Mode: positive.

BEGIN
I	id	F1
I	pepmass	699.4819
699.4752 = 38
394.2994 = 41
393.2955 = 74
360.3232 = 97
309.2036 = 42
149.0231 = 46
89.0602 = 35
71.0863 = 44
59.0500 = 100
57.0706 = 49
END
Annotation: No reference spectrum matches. No confident formula. By mass alone: 89.0602 C4H9O2+, 71.0863 C5H11+, 59.0500 C3H7O+, 57.0706 C4H9+. RT = 1847 s

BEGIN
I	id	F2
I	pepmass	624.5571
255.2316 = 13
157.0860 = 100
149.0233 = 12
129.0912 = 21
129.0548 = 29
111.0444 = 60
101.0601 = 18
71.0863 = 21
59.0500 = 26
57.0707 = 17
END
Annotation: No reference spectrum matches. No confident formula. By mass alone: 129.0912 C7H13O2+, 129.0548 C6H9O3+, 111.0444 C6H7O2+, 101.0601 C5H9O2+, 71.0863 C5H11+, 59.0500 C3H7O+, 57.0707 C4H9+. RT = 1847 s

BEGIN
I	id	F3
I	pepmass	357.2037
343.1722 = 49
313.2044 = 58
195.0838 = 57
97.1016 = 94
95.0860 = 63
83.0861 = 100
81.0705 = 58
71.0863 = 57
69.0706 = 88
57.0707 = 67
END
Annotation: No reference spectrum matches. No confident formula. By mass alone: 97.1016 C7H13+, 95.0860 C7H11+, 83.0861 C6H11+, 81.0705 C6H9+, 71.0863 C5H11+, 69.0706 C5H9+, 57.0707 C4H9+. RT = 1856 s

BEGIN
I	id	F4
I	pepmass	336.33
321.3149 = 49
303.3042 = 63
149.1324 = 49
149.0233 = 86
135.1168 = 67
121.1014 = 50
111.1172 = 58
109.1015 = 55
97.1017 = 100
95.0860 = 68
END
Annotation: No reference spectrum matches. No confident formula. By mass alone: 135.1168 C10H15+, 121.1014 C9H13+, 111.1172 C8H15+, 109.1015 C8H13+, 97.1017 C7H13+, 95.0860 C7H11+. RT = 1848 s

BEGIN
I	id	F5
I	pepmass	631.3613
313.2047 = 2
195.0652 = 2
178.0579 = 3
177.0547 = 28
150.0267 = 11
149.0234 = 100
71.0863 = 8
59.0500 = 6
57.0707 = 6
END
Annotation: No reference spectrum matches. No confident formula. By mass alone: 71.0863 C5H11+, 59.0500 C3H7O+, 57.0707 C4H9+. RT = 1845 s

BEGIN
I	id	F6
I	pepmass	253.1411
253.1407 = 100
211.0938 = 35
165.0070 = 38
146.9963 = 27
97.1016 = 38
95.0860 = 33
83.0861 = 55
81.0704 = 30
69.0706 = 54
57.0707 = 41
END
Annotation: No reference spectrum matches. No confident formula. By mass alone: 97.1016 C7H13+, 95.0860 C7H11+, 83.0861 C6H11+, 81.0704 C6H9+, 69.0706 C5H9+, 57.0707 C4H9+. RT = 1853 s

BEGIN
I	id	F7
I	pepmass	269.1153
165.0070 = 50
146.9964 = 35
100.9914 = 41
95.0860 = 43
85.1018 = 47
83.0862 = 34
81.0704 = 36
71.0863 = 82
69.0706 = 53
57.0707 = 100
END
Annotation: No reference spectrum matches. No confident formula. By mass alone: 95.0860 C7H11+, 85.1018 C6H13+, 83.0862 C6H11+, 81.0704 C6H9+, 71.0863 C5H11+, 69.0706 C5H9+, 57.0707 C4H9+. RT = 1855 s

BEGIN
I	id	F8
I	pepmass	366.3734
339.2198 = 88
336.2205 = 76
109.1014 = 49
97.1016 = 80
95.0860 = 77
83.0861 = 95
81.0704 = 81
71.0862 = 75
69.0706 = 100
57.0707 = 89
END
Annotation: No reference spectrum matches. No confident formula. By mass alone: 109.1014 C8H13+, 97.1016 C7H13+, 95.0860 C7H11+, 83.0861 C6H11+, 81.0704 C6H9+, 71.0862 C5H11+, 69.0706 C5H9+, 57.0707 C4H9+. RT = 1854 s

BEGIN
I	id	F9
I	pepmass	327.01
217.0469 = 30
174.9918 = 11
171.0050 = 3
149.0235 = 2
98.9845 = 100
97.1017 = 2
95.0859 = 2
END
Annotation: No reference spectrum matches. No confident formula. RT = 1852 s

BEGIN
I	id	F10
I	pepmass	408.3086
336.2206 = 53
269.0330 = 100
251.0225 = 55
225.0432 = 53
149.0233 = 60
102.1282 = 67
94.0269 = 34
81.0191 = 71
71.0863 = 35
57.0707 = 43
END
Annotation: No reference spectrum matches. No confident formula. By mass alone: 102.1282 C6H16N+, 71.0863 C5H11+, 57.0707 C4H9+. RT = 1850 s

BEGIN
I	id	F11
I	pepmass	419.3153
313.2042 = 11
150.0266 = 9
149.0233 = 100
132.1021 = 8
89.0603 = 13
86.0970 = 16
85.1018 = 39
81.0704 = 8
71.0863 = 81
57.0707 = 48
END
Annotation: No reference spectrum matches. No confident formula. By mass alone: 132.1021 C6H14NO2+, 89.0603 C4H9O2+, 86.0970 C5H12N+, 85.1018 C6H13+, 81.0704 C6H9+, 71.0863 C5H11+, 57.0707 C4H9+. RT = 1851 s

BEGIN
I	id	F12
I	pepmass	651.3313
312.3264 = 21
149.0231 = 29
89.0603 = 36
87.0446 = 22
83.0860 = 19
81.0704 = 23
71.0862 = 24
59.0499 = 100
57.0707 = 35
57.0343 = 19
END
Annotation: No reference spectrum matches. No confident formula. By mass alone: 89.0603 C4H9O2+, 87.0446 C4H7O2+, 83.0860 C6H11+, 81.0704 C6H9+, 71.0862 C5H11+, 59.0499 C3H7O+, 57.0707 C4H9+, 57.0343 C3H5O+. RT = 1850 s

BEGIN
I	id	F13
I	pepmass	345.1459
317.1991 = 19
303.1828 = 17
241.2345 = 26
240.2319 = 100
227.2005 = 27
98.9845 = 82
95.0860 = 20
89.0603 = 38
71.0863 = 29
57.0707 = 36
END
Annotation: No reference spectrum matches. No confident formula. By mass alone: 95.0860 C7H11+, 89.0603 C4H9O2+, 71.0863 C5H11+, 57.0707 C4H9+. RT = 1852 s

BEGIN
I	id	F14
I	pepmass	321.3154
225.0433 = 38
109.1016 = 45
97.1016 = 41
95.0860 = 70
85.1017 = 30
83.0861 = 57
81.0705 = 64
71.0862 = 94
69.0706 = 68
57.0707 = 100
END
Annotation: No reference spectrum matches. No confident formula. By mass alone: 109.1016 C8H13+, 97.1016 C7H13+, 95.0860 C7H11+, 85.1017 C6H13+, 83.0861 C6H11+, 81.0705 C6H9+, 71.0862 C5H11+, 69.0706 C5H9+, 57.0707 C4H9+. RT = 1850 s

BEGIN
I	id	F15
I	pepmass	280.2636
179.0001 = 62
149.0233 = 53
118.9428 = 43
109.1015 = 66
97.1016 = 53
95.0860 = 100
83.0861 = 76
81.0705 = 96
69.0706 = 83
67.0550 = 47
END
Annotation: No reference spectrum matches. No confident formula. By mass alone: 109.1015 C8H13+, 97.1016 C7H13+, 95.0860 C7H11+, 83.0861 C6H11+, 81.0705 C6H9+, 69.0706 C5H9+, 67.0550 C5H7+. RT = 1853 s

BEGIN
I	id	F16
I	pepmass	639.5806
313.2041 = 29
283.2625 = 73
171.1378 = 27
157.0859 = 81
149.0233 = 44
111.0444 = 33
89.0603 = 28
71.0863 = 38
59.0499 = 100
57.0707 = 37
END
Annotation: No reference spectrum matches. No confident formula. By mass alone: 111.0444 C6H7O2+, 89.0603 C4H9O2+, 71.0863 C5H11+, 59.0499 C3H7O+, 57.0707 C4H9+. RT = 1847 s

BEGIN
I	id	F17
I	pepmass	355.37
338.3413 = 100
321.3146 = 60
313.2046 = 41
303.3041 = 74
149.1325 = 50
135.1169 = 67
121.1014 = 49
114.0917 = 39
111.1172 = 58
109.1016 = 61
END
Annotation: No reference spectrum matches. No confident formula. By mass alone: 149.1325 C11H17+, 135.1169 C10H15+, 121.1014 C9H13+, 114.0917 C6H12NO+, 111.1172 C8H15+, 109.1016 C8H13+. RT = 1845 s

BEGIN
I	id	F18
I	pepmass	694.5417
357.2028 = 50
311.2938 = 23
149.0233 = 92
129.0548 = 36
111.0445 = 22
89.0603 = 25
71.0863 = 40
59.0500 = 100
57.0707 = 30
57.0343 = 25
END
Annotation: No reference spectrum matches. No confident formula. By mass alone: 129.0548 C6H9O3+, 111.0445 C6H7O2+, 89.0603 C4H9O2+, 71.0863 C5H11+, 59.0500 C3H7O+, 57.0707 C4H9+, 57.0343 C3H5O+. RT = 1847 s

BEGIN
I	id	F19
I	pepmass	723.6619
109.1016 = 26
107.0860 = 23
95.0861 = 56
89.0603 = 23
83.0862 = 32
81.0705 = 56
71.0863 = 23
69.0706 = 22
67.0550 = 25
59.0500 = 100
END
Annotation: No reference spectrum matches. No confident formula. By mass alone: 109.1016 C8H13+, 107.0860 C8H11+, 95.0861 C7H11+, 89.0603 C4H9O2+, 83.0862 C6H11+, 81.0705 C6H9+, 71.0863 C5H11+, 69.0706 C5H9+, 67.0550 C5H7+, 59.0500 C3H7O+. RT = 1848 s

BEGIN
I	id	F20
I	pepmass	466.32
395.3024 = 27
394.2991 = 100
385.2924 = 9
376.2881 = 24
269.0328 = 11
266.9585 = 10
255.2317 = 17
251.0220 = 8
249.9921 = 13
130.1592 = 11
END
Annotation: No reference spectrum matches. No confident formula. By mass alone: 130.1592 C8H20N+. RT = 1849 s

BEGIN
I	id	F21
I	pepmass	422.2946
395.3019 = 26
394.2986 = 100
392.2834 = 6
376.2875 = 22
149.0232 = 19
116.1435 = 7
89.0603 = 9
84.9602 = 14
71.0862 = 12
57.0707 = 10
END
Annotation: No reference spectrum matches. No confident formula. By mass alone: 116.1435 C7H18N+, 89.0603 C4H9O2+, 71.0862 C5H11+, 57.0707 C4H9+. RT = 1852 s

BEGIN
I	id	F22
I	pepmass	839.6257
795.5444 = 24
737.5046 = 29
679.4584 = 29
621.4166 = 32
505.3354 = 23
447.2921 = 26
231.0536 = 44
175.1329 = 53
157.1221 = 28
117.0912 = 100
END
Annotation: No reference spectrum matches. No confident formula. By mass alone: 117.0912 C6H13O2+. RT = 1843 s

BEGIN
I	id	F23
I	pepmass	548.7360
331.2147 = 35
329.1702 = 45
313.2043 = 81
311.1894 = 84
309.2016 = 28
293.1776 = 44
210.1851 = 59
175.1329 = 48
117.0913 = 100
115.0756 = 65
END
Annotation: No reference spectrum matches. No confident formula. By mass alone: 117.0913 C6H13O2+, 115.0756 C6H11O2+. RT = 1853 s

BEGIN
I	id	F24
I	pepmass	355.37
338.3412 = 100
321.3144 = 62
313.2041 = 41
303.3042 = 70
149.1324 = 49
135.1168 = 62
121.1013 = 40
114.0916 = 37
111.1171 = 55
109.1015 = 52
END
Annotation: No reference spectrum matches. No confident formula. By mass alone: 135.1168 C10H15+, 121.1013 C9H13+, 114.0916 C6H12NO+, 111.1171 C8H15+, 109.1015 C8H13+. RT = 1856 s

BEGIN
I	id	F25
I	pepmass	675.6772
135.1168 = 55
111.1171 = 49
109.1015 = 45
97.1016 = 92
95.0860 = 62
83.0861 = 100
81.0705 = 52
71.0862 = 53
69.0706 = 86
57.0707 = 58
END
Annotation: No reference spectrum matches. No confident formula. By mass alone: 135.1168 C10H15+, 111.1171 C8H15+, 109.1015 C8H13+, 97.1016 C7H13+, 95.0860 C7H11+, 83.0861 C6H11+, 81.0705 C6H9+, 71.0862 C5H11+, 69.0706 C5H9+, 57.0707 C4H9+. RT = 1853 s

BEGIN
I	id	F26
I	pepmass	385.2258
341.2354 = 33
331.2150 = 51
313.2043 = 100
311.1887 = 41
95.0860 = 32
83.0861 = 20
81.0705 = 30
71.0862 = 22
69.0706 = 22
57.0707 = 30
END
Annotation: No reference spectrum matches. No confident formula. By mass alone: 95.0860 C7H11+, 83.0861 C6H11+, 81.0705 C6H9+, 71.0862 C5H11+, 69.0706 C5H9+, 57.0707 C4H9+. RT = 1855 s

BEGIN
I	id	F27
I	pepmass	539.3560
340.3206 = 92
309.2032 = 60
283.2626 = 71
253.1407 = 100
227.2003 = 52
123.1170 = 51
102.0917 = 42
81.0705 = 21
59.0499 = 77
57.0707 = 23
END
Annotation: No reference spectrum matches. No confident formula. By mass alone: 123.1170 C9H15+, 102.0917 C5H12NO+, 81.0705 C6H9+, 59.0499 C3H7O+, 57.0707 C4H9+. RT = 1843 s

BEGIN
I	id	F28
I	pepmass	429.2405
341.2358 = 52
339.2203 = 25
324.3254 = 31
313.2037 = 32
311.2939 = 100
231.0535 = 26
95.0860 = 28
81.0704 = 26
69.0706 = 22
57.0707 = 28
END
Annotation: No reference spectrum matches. No confident formula. By mass alone: 95.0860 C7H11+, 81.0704 C6H9+, 69.0706 C5H9+, 57.0707 C4H9+. RT = 1852 s

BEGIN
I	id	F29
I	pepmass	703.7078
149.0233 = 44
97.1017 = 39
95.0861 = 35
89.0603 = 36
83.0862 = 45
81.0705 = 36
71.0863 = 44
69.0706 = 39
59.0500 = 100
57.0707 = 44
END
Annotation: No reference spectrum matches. No confident formula. By mass alone: 97.1017 C7H13+, 95.0861 C7H11+, 89.0603 C4H9O2+, 83.0862 C6H11+, 81.0705 C6H9+, 71.0863 C5H11+, 69.0706 C5H9+, 59.0500 C3H7O+, 57.0707 C4H9+. RT = 1846 s

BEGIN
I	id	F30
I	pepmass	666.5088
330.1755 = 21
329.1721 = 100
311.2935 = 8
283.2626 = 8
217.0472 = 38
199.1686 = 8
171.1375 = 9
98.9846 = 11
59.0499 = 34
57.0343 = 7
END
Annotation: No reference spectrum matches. No confident formula. By mass alone: 59.0499 C3H7O+, 57.0343 C3H5O+. RT = 1850 s

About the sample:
Sample origin: Theonella swinhoei
Mass spectrometer: Q Exactive
Preparation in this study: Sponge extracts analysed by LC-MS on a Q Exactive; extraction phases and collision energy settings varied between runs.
Data set: Theonella swinhoei (white chemotype)
